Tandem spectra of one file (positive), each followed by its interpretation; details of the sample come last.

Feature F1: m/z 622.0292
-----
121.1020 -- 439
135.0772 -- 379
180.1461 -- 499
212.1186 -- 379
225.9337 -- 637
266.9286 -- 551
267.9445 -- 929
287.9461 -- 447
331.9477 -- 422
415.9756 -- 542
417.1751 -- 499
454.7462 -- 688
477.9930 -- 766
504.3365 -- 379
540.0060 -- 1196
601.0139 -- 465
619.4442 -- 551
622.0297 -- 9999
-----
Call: By mass alone: 121.1020 C9H13+. No formula scored well. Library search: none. Eluted at 8.9 min.

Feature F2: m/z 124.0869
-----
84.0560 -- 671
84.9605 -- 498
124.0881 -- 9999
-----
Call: Likely formula C6H9N3 ([M+H]+, ion C6H10N3+). A better scan would help confirm this. Confidence 0.81. Eluted at 8.9 min.
Annotated peaks: 84.0560 C3H6N3+ (C3H4 lost); 124.0881 C6H10N3+ (precursor)

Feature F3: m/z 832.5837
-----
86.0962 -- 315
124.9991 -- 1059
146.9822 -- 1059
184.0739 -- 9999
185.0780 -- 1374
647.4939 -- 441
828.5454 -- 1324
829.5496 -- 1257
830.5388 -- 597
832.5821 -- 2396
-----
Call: Probably PC 40:7, C48H82NO8P, as [M+H]+. Confidence 0.90. Eluted at 8.9 min.
Annotated peaks: 124.9991 C2H6O4P+; 184.0739 C5H15NO4P+; 832.5821 C48H83NO8P+ (precursor)

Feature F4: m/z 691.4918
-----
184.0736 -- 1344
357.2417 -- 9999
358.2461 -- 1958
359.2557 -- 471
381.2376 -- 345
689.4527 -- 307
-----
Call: Ion formula probably C42H68NaO6+. Confidence 0.59. Eluted at 8.9 min.
Annotated peaks: 184.0736 C9H12O4+•; 359.2557 C21H36NaO3+

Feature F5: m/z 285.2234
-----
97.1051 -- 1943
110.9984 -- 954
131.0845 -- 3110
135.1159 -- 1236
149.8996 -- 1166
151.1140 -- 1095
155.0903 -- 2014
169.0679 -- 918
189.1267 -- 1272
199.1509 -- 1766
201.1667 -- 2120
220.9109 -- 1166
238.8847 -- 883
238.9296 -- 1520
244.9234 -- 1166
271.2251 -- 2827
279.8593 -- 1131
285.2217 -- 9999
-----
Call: Ion formula probably C20H29O+. A better scan would help confirm this. Eluted at 8.9 min.

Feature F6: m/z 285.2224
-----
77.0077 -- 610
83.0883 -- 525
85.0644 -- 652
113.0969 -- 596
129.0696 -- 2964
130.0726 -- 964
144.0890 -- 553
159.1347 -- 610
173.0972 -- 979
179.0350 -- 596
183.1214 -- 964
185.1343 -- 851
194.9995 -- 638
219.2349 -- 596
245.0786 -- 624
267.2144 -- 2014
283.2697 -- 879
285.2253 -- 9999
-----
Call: No formula scored well. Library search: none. Eluted at 8.9 min.

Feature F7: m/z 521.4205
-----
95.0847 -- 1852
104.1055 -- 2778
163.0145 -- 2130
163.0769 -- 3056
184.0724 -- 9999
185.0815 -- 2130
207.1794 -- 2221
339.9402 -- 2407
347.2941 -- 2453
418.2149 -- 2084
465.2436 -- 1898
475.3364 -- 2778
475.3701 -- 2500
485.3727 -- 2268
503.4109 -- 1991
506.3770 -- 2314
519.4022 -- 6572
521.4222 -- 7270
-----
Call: Mass differences fit H2O to 503.4109. No formula scored well. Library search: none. Eluted at 8.9 min.

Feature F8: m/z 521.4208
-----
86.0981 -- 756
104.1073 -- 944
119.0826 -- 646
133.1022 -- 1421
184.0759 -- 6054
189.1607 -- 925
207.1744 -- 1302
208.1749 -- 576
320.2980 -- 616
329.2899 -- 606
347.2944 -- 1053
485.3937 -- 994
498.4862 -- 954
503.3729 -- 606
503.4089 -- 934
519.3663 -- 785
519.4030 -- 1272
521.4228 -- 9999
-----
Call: Mass differences fit H2O to 503.4089. By mass alone: 133.1022 C10H13+, 104.1073 C5H14NO+. No formula scored well. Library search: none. Eluted at 8.9 min.

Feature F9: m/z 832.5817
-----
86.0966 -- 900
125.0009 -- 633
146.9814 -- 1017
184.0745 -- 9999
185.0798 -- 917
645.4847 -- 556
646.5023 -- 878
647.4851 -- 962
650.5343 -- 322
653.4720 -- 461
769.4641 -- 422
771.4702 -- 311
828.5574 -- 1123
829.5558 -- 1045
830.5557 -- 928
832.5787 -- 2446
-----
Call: Likely formula C48H82NO8P ([M+H]+, ion C48H83NO8P+). Likely class: Glycerophospholipids. Confidence 0.89. Eluted at 8.9 min.
Annotated peaks: 86.0966 C5H12N+; 125.0009 C2H6O4P+; 184.0745 C5H15NO4P+; 645.4847 C36H70O7P+; 653.4720 C41H66O4P+; 832.5787 C48H83NO8P+ (precursor)

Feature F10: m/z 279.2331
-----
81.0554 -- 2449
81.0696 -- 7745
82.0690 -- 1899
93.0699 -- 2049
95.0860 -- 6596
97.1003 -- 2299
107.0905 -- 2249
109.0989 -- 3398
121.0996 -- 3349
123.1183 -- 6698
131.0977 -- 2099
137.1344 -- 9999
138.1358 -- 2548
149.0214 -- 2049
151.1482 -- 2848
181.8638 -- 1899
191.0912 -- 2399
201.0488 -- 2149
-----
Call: By mass alone: 151.1482 C11H19+, 123.1183 C9H15+, 97.1003 C7H13+, 95.0860 C7H11+, 93.0699 C7H9+, 81.0696 C6H9+. No formula scored well. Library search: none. Eluted at 9.0 min.

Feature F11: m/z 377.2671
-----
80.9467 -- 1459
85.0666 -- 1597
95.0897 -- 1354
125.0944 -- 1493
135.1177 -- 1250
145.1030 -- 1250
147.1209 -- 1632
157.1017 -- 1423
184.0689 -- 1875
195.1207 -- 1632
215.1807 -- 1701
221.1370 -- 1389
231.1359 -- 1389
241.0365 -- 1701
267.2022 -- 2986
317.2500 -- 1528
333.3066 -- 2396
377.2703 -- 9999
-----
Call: Ion formula C21H38NaO4+; adduct and structure open. Another ion of the same compound would help confirm this. Some main peaks are unassigned, so the spectrum may be mixed. Eluted at 8.9 min.

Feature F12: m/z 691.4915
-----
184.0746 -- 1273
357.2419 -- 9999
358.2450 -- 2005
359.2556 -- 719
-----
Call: Ion formula probably C42H68NaO6+. Confidence 0.59. Eluted at 8.9 min.
Annotated peaks: 184.0746 C9H12O4+•; 359.2556 C21H36NaO3+

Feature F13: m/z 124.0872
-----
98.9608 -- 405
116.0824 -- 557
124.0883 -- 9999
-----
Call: Ion formula C6H10N3+; adduct and structure open. A better scan would help confirm this. Eluted at 8.8 min.

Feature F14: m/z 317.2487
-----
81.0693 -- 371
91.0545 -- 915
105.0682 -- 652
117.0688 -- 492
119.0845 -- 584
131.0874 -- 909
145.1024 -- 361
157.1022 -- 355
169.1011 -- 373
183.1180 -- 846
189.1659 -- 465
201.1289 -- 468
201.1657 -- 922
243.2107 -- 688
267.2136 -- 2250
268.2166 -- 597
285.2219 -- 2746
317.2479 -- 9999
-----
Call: Likely formula C21H32O2 ([M+H]+, ion C21H33O2+). Likely class: Fatty Acyls. Confidence 0.74. Eluted at 9.0 min.
Annotated peaks: 81.0693 C6H9+; 91.0545 C7H7+; 145.1024 C11H13+; 157.1022 C12H13+; 169.1011 C13H13+; 201.1289 C14H17O+; 201.1657 C15H21+; 243.2107 C18H27+ (C3H6O2 lost); 285.2219 C20H29O+ (CH4O lost); 317.2479 C21H33O2+ (precursor)

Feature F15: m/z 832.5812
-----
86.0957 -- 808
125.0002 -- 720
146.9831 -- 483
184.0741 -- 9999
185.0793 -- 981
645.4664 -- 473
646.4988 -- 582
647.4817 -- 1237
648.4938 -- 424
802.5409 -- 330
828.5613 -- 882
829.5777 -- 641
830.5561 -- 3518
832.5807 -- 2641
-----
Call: Likely formula C48H82NO8P ([M+H]+, ion C48H83NO8P+). Likely class: Glycerophospholipids. Confidence 0.89. Eluted at 8.8 min.
Annotated peaks: 86.0957 C5H12N+; 125.0002 C2H6O4P+; 184.0741 C5H15NO4P+; 645.4664 C39H66O5P+; 646.4988 C39H69NO4P+; 647.4817 C39H68O5P+; 832.5807 C48H83NO8P+ (precursor)

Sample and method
Species: Homo sapiens
Acquired on: maXis 4G
Study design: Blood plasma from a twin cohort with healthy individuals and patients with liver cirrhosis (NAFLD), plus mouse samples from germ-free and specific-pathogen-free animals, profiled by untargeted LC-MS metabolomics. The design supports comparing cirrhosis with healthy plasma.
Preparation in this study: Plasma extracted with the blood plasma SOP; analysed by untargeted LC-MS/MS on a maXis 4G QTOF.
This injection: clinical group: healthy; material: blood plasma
Data set: Nobel twin study blood plasma
Repository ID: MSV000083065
